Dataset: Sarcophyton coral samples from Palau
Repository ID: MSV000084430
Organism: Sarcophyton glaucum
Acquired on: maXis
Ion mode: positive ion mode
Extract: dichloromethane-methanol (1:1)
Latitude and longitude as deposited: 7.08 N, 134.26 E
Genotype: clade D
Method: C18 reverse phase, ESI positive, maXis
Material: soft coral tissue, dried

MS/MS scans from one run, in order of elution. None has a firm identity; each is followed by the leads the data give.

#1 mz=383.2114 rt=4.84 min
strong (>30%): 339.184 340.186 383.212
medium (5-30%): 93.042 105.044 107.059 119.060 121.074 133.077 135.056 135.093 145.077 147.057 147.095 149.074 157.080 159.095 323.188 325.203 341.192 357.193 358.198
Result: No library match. Formula: undetermined. By mass alone: 119.060 C7H7N2+, 105.044 C6H5N2+.

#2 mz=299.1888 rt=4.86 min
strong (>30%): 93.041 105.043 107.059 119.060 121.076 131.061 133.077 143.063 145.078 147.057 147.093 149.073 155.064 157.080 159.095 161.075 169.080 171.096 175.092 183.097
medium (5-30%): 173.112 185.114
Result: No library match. Formula: undetermined. By mass alone: 131.061 C8H7N2+, 121.076 C7H9N2+.

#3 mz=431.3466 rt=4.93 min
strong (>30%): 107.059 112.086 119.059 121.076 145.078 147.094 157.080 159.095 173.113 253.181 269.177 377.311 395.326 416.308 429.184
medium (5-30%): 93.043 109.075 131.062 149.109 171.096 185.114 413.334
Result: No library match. Formula: undetermined. Losses from the precursor: H2O to 413.334, 2 H2O to 395.326. By mass alone: 121.076 C7H9N2+.

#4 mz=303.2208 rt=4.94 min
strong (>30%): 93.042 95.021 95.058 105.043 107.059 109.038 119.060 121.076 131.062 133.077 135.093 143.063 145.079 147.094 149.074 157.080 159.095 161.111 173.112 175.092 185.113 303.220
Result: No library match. Formula: undetermined.

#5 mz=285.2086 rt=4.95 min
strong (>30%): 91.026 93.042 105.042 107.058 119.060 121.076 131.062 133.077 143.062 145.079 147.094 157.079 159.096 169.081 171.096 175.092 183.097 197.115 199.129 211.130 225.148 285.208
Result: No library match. Formula: undetermined. By mass alone: 121.076 C7H9N2+, 119.060 C7H7N2+.

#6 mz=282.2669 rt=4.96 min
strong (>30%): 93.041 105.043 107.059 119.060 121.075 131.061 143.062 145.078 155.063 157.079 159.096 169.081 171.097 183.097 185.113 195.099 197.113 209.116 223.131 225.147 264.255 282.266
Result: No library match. Formula: undetermined. Losses from the precursor: H2O to 264.255.

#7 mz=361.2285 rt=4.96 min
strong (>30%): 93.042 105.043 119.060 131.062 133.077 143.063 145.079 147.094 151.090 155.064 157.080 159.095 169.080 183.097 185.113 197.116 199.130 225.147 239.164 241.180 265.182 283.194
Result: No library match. Formula: undetermined. By mass alone: 119.060 C7H7N2+.

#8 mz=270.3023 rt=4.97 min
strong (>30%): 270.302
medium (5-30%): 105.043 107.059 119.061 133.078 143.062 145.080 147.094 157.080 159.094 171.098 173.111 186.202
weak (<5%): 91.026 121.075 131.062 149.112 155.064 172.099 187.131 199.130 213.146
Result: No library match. Formula: undetermined.
